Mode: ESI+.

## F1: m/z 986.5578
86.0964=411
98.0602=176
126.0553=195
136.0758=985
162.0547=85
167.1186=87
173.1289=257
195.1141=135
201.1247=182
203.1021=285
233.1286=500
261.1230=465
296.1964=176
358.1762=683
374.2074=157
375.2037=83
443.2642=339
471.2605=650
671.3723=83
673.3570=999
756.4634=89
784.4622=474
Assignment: Small ions: 167.1186 C9H15N2O+, 136.0758 C8H10NO+, 126.0553 C6H8NO2+, 98.0602 C5H8NO+, 86.0964 C5H12N+. Commonly read as 136.0758 (tyrosine immonium), 86.0964 (leucine or isoleucine immonium), though other structures fit. Eluted at 185 s.

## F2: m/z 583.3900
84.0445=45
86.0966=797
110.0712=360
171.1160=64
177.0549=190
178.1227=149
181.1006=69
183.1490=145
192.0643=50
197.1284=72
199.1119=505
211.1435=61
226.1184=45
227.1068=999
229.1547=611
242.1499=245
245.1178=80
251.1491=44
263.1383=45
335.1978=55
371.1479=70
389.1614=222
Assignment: Small ions: 171.1160 C13H15+, 110.0712 C5H8N3+, 86.0966 C5H12N+. Commonly read as 110.0712 (histidine immonium), 86.0966 (leucine or isoleucine immonium), though other structures fit. Eluted at 185 s.

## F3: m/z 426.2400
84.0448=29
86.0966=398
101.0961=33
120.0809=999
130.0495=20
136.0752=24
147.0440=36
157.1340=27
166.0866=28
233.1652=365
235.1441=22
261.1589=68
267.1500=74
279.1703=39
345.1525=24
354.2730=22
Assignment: [M+H]+ of C24H31N3O4; a weak lead is Leu-Phe-Phe, CC(C)CC(N)C(=O)NC(Cc1ccccc1)C(=O)NC(Cc1ccccc1)C(=O)O or something close to it. Confidence 0.53. Eluted at 186 s.
Peaks:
- 86.0966 C5H12N+
- 120.0809 C8H10N+
- 233.1652 C14H21N2O+
- 261.1589 C15H21N2O2+
- 267.1500 C17H19N2O+
Structure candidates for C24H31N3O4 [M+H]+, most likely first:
- Phe-Leu-Phe, CC(C)CC(NC(=O)C(N)Cc1ccccc1)C(=O)NC(Cc1ccccc1)C(=O)O 25%
- Leu-Phe-Phe, CC(C)CC(N)C(=O)NC(Cc1ccccc1)C(=O)NC(Cc1ccccc1)C(=O)O 14%
- Phe-Phe-Leu, CC(C)CC(NC(=O)C(Cc1ccccc1)NC(=O)C(N)Cc1ccccc1)C(=O)O 4%
- Phe-Ile-Phe, CCC(C)C(NC(=O)C(N)Cc1ccccc1)C(=O)NC(Cc1ccccc1)C(=O)O 3%
- not listed 54%

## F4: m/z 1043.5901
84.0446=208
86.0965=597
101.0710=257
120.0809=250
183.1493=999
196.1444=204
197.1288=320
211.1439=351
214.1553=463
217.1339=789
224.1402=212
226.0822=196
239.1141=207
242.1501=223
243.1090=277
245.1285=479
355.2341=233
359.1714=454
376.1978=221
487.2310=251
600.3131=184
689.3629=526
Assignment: Small ions: 120.0809 C8H10N+, 101.0710 C4H9N2O+, 86.0965 C5H12N+, 84.0446 C4H6NO+. Commonly read as 120.0809 (phenylalanine immonium), 86.0965 (leucine or isoleucine immonium), 84.0446 (glutamate or glutamine fragment), though other structures fit. Eluted at 187 s.

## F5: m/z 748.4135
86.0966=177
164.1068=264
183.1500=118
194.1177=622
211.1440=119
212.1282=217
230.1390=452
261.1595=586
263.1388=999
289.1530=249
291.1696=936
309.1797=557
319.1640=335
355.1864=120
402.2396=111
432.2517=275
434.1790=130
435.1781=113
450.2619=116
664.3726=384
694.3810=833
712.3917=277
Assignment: Neutral losses: 2 H2O to 712.3917, 3 H2O to 694.3810. Small ions: 86.0966 C5H12N+. Commonly read as 86.0966 (leucine or isoleucine immonium), though other structures fit. Eluted at 188 s.

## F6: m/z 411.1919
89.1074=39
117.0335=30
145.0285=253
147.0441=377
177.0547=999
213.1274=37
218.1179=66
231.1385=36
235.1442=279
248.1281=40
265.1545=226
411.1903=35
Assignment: [M+H]+ of C23H26N2O5, probably COc1cc(C=CC(=O)NCCCCNC(=O)C=Cc2ccc(O)cc2)ccc1O. Likely class: Cinnamic acids and derivatives. Confidence 0.73. Eluted at 190 s.
Peaks:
- 145.0285 C9H5O2+
- 147.0441 C9H7O2+ coumaroyl acylium
- 177.0547 C10H9O3+ feruloyl acylium
- 218.1179 C13H16NO2+ (piece *CCCCNC(=O)C=Cc1ccc(O)cc1)
- 235.1442 C13H19N2O2+ (piece *NCCCCNC(=O)C=Cc1ccc(O)cc1)
- 248.1281 C14H18NO3+ (piece *CCCCNC(=O)C=Cc1ccc(O)c(OC)c1)
- 265.1545 C14H21N2O3+
- 411.1903 C23H27N2O5+ precursor
Structure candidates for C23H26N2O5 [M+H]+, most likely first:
- COc1cc(C=CC(=O)NCCCCNC(=O)C=Cc2ccc(O)cc2)ccc1O 73%
- Coumaroyl feruloylputrescine, COc1cc(C=CC(=O)N(CCCCN)C(=O)C=Cc2ccc(O)cc2)ccc1O 4%
- not listed 23%

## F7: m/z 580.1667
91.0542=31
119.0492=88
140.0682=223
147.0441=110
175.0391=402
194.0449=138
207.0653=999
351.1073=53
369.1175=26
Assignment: Likely formula C26H29NO14 ([M+H]+, ion C26H30NO14+). Confidence 0.75. Eluted at 191 s.
Peaks:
- 119.0492 C8H7O+
- 147.0441 C9H7O2+
- 175.0391 C10H7O3+
- 194.0449 C9H8NO4+
- 207.0653 C11H11O4+
- 351.1073 C17H19O8+

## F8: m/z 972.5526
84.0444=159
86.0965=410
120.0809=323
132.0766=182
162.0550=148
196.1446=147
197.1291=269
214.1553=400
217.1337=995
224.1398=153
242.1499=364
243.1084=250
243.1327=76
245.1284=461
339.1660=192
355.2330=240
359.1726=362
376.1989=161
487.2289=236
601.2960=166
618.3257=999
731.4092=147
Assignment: Small ions: 120.0809 C8H10N+, 86.0965 C5H12N+, 84.0444 C4H6NO+. Commonly read as 120.0809 (phenylalanine immonium), 86.0965 (leucine or isoleucine immonium), 84.0444 (glutamate or glutamine fragment), though other structures fit. Eluted at 191 s.

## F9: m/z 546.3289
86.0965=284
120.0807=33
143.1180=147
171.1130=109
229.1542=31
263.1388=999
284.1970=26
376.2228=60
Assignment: Likely formula C28H43N5O6 ([M+H]+, ion C28H44N5O6+). Confidence 0.86. Eluted at 193 s.
Peaks:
- 86.0965 C5H12N+
- 143.1180 C7H15N2O+
- 171.1130 C8H15N2O2+
- 263.1388 C14H19N2O3+
- 376.2228 C20H30N3O4+

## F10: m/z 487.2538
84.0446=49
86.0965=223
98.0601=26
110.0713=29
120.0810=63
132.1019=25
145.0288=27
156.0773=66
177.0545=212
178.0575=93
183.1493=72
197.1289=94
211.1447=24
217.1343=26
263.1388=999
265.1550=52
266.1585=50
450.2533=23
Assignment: Best ion formula, uncertain: C25H35N4O6+. A better scan would help confirm this. Confidence 0.77. Eluted at 193 s.
Peaks:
- 84.0446 C4H6NO+
- 86.0965 C5H12N+
- 120.0810 C8H10N+
- 156.0773 C6H10N3O2+
- 177.0545 C10H9O3+
- 183.1493 C10H19N2O+
- 197.1289 C10H17N2O2+
- 263.1388 C14H19N2O3+
- 265.1550 C14H21N2O3+

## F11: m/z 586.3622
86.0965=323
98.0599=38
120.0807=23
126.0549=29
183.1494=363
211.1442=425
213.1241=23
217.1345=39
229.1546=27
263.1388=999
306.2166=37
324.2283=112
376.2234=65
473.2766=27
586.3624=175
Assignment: [M+H]+ of C31H47N5O6; a weak lead is CC(C)CC(N)C(=O)N1CCCC1C(=O)NC(CC(C)C)C(=O)N1CCCC1C(=O)NC(Cc1ccccc1)C(=O)O or something close to it. Confidence 0.52. Eluted at 194 s.
Peaks:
- 86.0965 C5H12N+
- 183.1494 C10H19N2O+
- 211.1442 C11H19N2O2+
- 263.1388 C14H19N2O3+
- 324.2283 C17H30N3O3+
- 376.2234 C20H30N3O4+
- 586.3624 C31H48N5O6+ precursor
Structure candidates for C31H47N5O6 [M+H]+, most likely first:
- CC(C)CC(N)C(=O)N1CCCC1C(=O)NC(CC(C)C)C(=O)N1CCCC1C(=O)NC(Cc1ccccc1)C(=O)O 34%
- not listed 66%

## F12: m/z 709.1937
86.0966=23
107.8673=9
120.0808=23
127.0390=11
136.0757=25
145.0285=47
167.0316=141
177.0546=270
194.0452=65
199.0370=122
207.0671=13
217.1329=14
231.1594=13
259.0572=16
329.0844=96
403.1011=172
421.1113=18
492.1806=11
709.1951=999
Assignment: [M+Na]+ of C30H38O18; a weak lead is COc1cc(C=CC(=O)OCC2OC(COC(C)=O)(OC3OC(COC(C)=O)C(OC(C)=O)C(O)C3OC(C)=O)C(O)C2O)ccc1O or something close to it. Confidence 0.52. Eluted at 194 s.
Peaks:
- 127.0390 C6H7O3+
- 145.0285 C9H5O2+
- 167.0316 C6H8NaO4+
- 177.0546 C10H9O3+
- 199.0370 C10H8NaO3+
- 231.1594 C12H23O4+
- 259.0572 C12H12NaO5+
- 329.0844 C12H18NaO9+
- 709.1951 C30H38NaO18+ precursor
Structure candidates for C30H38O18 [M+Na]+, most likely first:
- COc1cc(C=CC(=O)OC2C(O)C(CO)OC2(COC(C)=O)OC2OC(COC(C)=O)C(O)C(OC(C)=O)C2OC(C)=O)ccc1O 19%
- COc1cc(C=CC(=O)OCC2OC(COC(C)=O)(OC3OC(COC(C)=O)C(OC(C)=O)C(O)C3OC(C)=O)C(O)C2O)ccc1O 17%
- not listed 64%

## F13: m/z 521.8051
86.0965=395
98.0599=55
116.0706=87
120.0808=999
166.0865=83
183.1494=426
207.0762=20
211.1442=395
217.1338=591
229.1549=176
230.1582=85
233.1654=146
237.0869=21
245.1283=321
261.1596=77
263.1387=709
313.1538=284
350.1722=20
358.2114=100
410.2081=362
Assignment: Small ions: 120.0808 C8H10N+, 116.0706 C5H10NO2+, 86.0965 C5H12N+. Commonly read as 120.0808 (phenylalanine immonium), 86.0965 (leucine or isoleucine immonium), though other structures fit. Eluted at 195 s.

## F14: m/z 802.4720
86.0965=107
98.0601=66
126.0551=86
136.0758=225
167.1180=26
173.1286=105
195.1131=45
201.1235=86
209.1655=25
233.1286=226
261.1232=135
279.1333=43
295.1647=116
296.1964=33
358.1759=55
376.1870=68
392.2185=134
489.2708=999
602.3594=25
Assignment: Small ions: 126.0551 C6H8NO2+, 86.0965 C5H12N+. Eluted at 196 s.

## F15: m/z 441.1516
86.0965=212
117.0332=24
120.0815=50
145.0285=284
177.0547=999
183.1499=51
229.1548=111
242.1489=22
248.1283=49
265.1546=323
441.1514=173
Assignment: Tentative formulas, best first: C19H25N2O10+ (score 0.32, explains 95%). Small ions: 120.0815 C8H10N+, 86.0965 C5H12N+. Commonly read as 86.0965 (leucine or isoleucine immonium), though other structures fit. Eluted at 197 s.

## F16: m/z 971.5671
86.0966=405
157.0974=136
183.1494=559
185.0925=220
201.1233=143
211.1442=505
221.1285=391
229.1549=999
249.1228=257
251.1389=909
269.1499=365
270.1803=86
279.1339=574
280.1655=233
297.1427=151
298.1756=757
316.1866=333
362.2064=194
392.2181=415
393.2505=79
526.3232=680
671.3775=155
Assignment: Small ions: 157.0974 C7H13N2O2+, 86.0966 C5H12N+. Commonly read as 86.0966 (leucine or isoleucine immonium), though other structures fit. Eluted at 197 s.

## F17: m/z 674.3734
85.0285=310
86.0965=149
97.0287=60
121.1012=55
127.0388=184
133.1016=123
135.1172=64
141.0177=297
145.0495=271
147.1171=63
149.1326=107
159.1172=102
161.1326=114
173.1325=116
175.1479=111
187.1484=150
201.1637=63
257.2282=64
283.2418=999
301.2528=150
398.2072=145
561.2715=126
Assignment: Likely formula C33H52O13 ([M+NH4]+, ion C33H56NO13+). Likely class: Steroids and steroid derivatives. Confidence 0.90. Eluted at 199 s.
Peaks:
- 85.0285 C4H5O2+
- 97.0287 C5H5O2+
- 121.1012 C9H13+
- 127.0388 C6H7O3+
- 133.1016 C10H13+
- 135.1172 C10H15+
- 141.0177 C6H5O4+
- 145.0495 C6H9O4+
- 147.1171 C11H15+
- 149.1326 C11H17+
- 159.1172 C12H15+
- 161.1326 C12H17+
- 173.1325 C13H17+
- 175.1479 C13H19+
- 187.1484 C14H19+
- 201.1637 C15H21+
- 283.2418 C21H31+
- 301.2528 C21H33O+
- 561.2715 C30H41O10+

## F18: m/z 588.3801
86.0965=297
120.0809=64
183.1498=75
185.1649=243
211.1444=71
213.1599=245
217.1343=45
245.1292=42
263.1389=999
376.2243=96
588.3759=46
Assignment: Tentative formulas, best first: C36H50N3O4+ (score 0.13, explains 91%). Small ions: 120.0809 C8H10N+, 86.0965 C5H12N+. Commonly read as 86.0965 (leucine or isoleucine immonium), though other structures fit. Eluted at 199 s.

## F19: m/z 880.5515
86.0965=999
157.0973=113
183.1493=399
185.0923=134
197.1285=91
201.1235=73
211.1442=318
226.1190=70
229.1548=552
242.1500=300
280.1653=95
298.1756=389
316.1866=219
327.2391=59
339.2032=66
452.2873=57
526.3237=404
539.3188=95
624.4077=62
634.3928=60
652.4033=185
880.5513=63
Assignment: Best ion formula, uncertain: C42H74N9O11+. Confidence 0.57. Eluted at 200 s.
Peaks:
- 86.0965 C5H12N+
- 157.0973 C7H13N2O2+
- 183.1493 C10H19N2O+
- 185.0923 C8H13N2O3+
- 197.1285 C10H17N2O2+
- 201.1235 C9H17N2O3+
- 211.1442 C11H19N2O2+
- 226.1190 C10H16N3O3+
- 229.1548 C11H21N2O3+
- 242.1500 C11H20N3O3+
- 280.1653 C14H22N3O3+
- 298.1756 C14H24N3O4+
- 327.2391 C16H31N4O3+
- 880.5513 C42H74N9O11+ precursor

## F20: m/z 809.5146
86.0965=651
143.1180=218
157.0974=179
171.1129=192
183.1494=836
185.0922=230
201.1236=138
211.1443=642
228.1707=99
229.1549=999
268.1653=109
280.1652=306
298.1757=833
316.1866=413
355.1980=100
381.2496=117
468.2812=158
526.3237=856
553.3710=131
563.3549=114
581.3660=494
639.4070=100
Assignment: Best ion formula, uncertain: C39H69N8O10+. Confidence 0.56. Eluted at 201 s.
Peaks:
- 86.0965 C5H12N+
- 143.1180 C7H15N2O+
- 157.0974 C7H13N2O2+
- 171.1129 C8H15N2O2+
- 183.1494 C10H19N2O+
- 185.0922 C8H13N2O3+
- 201.1236 C9H17N2O3+
- 211.1443 C11H19N2O2+
- 228.1707 C11H22N3O2+
- 229.1549 C11H21N2O3+
- 268.1653 C13H22N3O3+
- 280.1652 C14H22N3O3+
- 298.1757 C14H24N3O4+
- 526.3237 C25H44N5O7+

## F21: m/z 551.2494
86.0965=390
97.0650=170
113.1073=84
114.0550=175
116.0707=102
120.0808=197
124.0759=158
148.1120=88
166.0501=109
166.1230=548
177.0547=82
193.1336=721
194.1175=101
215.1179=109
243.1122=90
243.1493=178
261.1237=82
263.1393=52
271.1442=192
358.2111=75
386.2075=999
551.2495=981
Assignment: Best ion formula, uncertain: C29H35N4O7+. Confidence 0.51. Eluted at 205 s.
Peaks:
- 86.0965 C5H12N+
- 97.0650 C6H9O+
- 113.1073 C6H13N2+
- 114.0550 C5H8NO2+
- 116.0707 C5H10NO2+
- 120.0808 C8H10N+
- 124.0759 C7H10NO+
- 148.1120 C10H14N+
- 166.0501 C8H8NO3+
- 166.1230 C10H16NO+
- 177.0547 C10H9O3+
- 193.1336 C11H17N2O+
- 194.1175 C11H16NO2+
- 215.1179 C13H15N2O+
- 243.1122 C14H15N2O2+
- 243.1493 C15H19N2O+
- 261.1237 C14H17N2O3+
- 263.1393 C14H19N2O3+
- 271.1442 C16H19N2O2+
- 358.2111 C20H28N3O3+
- 386.2075 C21H28N3O4+
- 551.2495 C29H35N4O7+ precursor

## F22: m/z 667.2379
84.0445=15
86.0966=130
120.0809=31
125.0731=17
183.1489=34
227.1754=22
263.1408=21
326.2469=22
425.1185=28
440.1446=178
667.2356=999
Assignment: Small ions: 120.0809 C8H10N+, 86.0966 C5H12N+, 84.0445 C4H6NO+. Commonly read as 120.0809 (phenylalanine immonium), 86.0966 (leucine or isoleucine immonium), though other structures fit. Eluted at 205 s.

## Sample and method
Source: Zea mays, Bacillus subtilis
Instrument: Q-Exactive
Preparation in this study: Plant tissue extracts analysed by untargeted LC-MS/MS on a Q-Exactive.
Time: time point T4
Material: seed
Data set: Corn Time Laps II
